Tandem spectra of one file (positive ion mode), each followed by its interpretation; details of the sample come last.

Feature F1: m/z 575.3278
87.044 <6> C4H7O2+
89.060 <42> C4H9O2+
117.055 <100> C5H9O3+
133.086 <23>
161.081 <9> C7H13O4+
177.112 <4> C8H17O4+
Result: [M+H]+ of C25H50O14; best candidate, uncertain: COC(=O)COCCOCCOCCOCCOCCOCCOCCOCCOCCOCCOCCO. Elutes at 307 s.
Structure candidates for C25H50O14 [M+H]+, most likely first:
- COC(=O)COCCOCCOCCOCCOCCOCCOCCOCCOCCOCCOCCO, p=0.68
- none of these, p=0.32

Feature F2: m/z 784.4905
87.044 <21> C4H7O2+
89.060 <100> C4H9O2+ (piece *CCOCCO)
117.091 <3>
131.070 <6> C6H11O3+
133.086 <61>
175.097 <3>
177.112 <15> C8H17O4+ (piece *CCOCCOCCOCCO)
Result: Likely HO-PEG17-OH, OCCOCCOCCOCCOCCOCCOCCOCCOCCOCCOCCOCCOCCOCCOCCOCCOCCO (C34H70O18, [M+NH4]+). Elutes at 308 s.
Structure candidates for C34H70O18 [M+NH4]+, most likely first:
- HO-PEG17-OH, OCCOCCOCCOCCOCCOCCOCCOCCOCCOCCOCCOCCOCCOCCOCCOCCOCCO, p=0.87
- none of these, p=0.13

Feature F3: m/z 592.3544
87.044 <9> C4H7O2+
89.060 <47> C4H9O2+ (piece *CCOCCO)
117.055 <100> C5H9O3+
133.086 <32>
140.107 <3>
161.081 <10> C7H13O4+
177.113 <9> C8H17O4+ (piece *CCOCCOCCOCCO)
Result: Likely COC(=O)COCCOCCOCCOCCOCCOCCOCCOCCOCCOCCOCCO (C25H50O14, [M+NH4]+). Elutes at 312 s.
Structure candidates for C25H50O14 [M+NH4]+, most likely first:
- COC(=O)COCCOCCOCCOCCOCCOCCOCCOCCOCCOCCOCCO, p=0.73
- none of these, p=0.27

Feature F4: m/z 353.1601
99.044 <38> C5H7O2+
109.065 <29> C7H9O+
117.055 <36> C5H9O3+
119.086 <32> C9H11+
135.081 <30> C9H11O+
145.101 <30> C11H13+
157.102 <32> C12H13+
159.081 <32> C11H11O+
159.117 <33> C12H15+
161.096 <32> C11H13O+
171.117 <29> C13H15+
173.096 <34> C12H13O+
187.112 <37> C13H15O+
201.091 <36> C13H13O2+
201.127 <37> C14H17O+
215.107 <50> C14H15O2+
217.122 <30> C14H17O2+
229.123 <51> C15H17O2+
233.117 <30> C14H17O3+
243.102 <30> C15H15O3+
243.138 <49> C16H19O2+
247.133 <41> C15H19O3+
257.117 <35> C16H17O3+ (loss of C2H8O4)
261.113 <32> C15H17O4+ (loss of C3H8O3)
261.149 <35> C16H21O3+ (loss of C2H4O4)
271.133 <64> C17H19O3+ (loss of CH6O4)
275.128 <48> C16H19O4+ (loss of C2H6O3)
289.109 <30>
289.144 <85> C17H21O4+ (loss of CH2O2 + H2O)
299.128 <35> C18H19O4+ (loss of 3 H2O)
307.118 <30> C16H19O6+ (loss of C2H6O)
307.155 <48> C17H23O5+ (loss of CH2O2)
317.139 <93> C18H21O5+ (loss of 2 H2O)
335.114 <30>
335.151 <100>
353.162 <95> precursor
Result: C18H25O7+; most likely C18H24O7 as [M+H]+. No structure assigned. Elutes at 312 s.

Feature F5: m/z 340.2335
80.050 <5>
83.086 <50> C6H11+
89.060 <33> C4H9O2+
93.070 <5> C7H9+
95.086 <10> C7H11+
99.044 <13> C5H7O2+
109.101 <4>
111.080 <36> C7H11O+
119.086 <3>
129.091 <28> C7H13O2+
131.070 <7> C6H11O3+
133.086 <12>
133.101 <4>
155.107 <100> C9H15O2+
161.096 <4> C11H13O+
166.086 <4>
173.117 <23> C9H17O3+
175.112 <9> C12H15O+
177.112 <5> C8H17O4+
202.122 <6>
203.107 <8>
207.138 <4> C13H19O2+
217.143 <26>
234.149 <4>
261.170 <3>
262.144 <5>
294.170 <16>
305.196 <67> C15H29O6+ (loss of H2O + NH3)
323.207 <6> C15H31O7+ (loss of NH3)
Result: C15H34NO7+; most likely C15H30O7 as [M+NH4]+. No structure assigned. This scan alone may not settle the call. Elutes at 312 s.

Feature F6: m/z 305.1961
83.086 <61> C6H11+
85.029 <8> C4H5O2+
89.060 <26> C4H9O2+
93.070 <14> C7H9+
99.044 <31> C5H7O2+
111.081 <37> C7H11O+
119.086 <8> C9H11+
129.091 <16> C7H13O2+
132.084 <18>
133.086 <8>
143.086 <7> C11H11+
145.101 <10> C11H13+
155.107 <100> C9H15O2+
157.101 <12> C12H13+
159.117 <9> C12H15+
171.117 <12> C13H15+
173.095 <8> C12H13O+
173.117 <17> C9H17O3+
185.096 <10>
185.132 <10> C14H17+
189.127 <8> C13H17O+
199.112 <13>
203.106 <8> C13H15O2+
207.138 <8> C13H19O2+ (loss of C2H10O4)
213.127 <10>
217.123 <9> C14H17O2+ (loss of CH12O4)
217.144 <9> C11H21O4+ (loss of C4H8O2)
227.106 <8>
227.143 <8>
241.123 <14>
241.159 <9>
259.134 <17>
273.123 <10>
287.097 <8>
287.131 <17>
287.166 <14>
Result: C15H29O6+; most likely C15H28O6 as [M+H]+. No structure assigned. Elutes at 313 s.

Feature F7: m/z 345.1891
93.070 <2> C7H9+
95.049 <2> C6H7O+
95.086 <2> C7H11+
105.070 <2> C8H9+
107.086 <2> C8H11+
109.065 <2> C7H9O+
113.096 <2> C7H13O+
119.086 <2> C9H11+
123.081 <2> C8H11O+
131.086 <2> C10H11+
133.101 <2>
135.081 <2> C9H11O+
137.060 <2> C8H9O2+
145.101 <2> C11H13+
147.081 <2> C10H11O+
151.076 <2> C9H11O2+
157.101 <2> C12H13+
161.096 <2> C11H13O+
163.076 <2> C10H11O2+
175.075 <2> C11H11O2+
183.117 <2> C14H15+
185.096 <2> C13H13O+
189.091 <3> C12H13O2+
197.096 <2>
203.107 <2> C13H15O2+
203.162 <2>
239.109 <2>
273.131 <8> C11H22NaO6+ (loss of C4H8O)
281.154 <2>
299.130 <2>
299.165 <3>
301.236 <8>
310.137 <2>
327.126 <2>
327.161 <4>
345.188 <100> precursor
Result: Ion formula probably C15H30NaO7+. This ion alone may not settle the call. Elutes at 314 s.

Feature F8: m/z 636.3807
87.044 <6> C4H7O2+
89.060 <39> C4H9O2+ (piece *CCOCCO)
117.055 <100> C5H9O3+
133.086 <26>
161.081 <11> C7H13O4+
177.112 <7> C8H17O4+ (piece *CCOCCOCCOCCO)
Result: Likely COC(=O)COCCOCCOCCOCCOCCOCCOCCOCCOCCOCCOCCOCCO (C27H54O15, [M+NH4]+). Class: Carboxylic acids and derivatives. Elutes at 314 s.
Structure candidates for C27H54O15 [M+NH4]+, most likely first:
- COC(=O)COCCOCCOCCOCCOCCOCCOCCOCCOCCOCCOCCOCCO, p=0.74
- O=C(O)CCOCCOCCOCCOCCOCCOCCOCCOCCOCCOCCOCCOCCO, p=0.06
- none of these, p=0.20

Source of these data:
Source given for the study: environmental samples
MS platform: Q Exactive
Run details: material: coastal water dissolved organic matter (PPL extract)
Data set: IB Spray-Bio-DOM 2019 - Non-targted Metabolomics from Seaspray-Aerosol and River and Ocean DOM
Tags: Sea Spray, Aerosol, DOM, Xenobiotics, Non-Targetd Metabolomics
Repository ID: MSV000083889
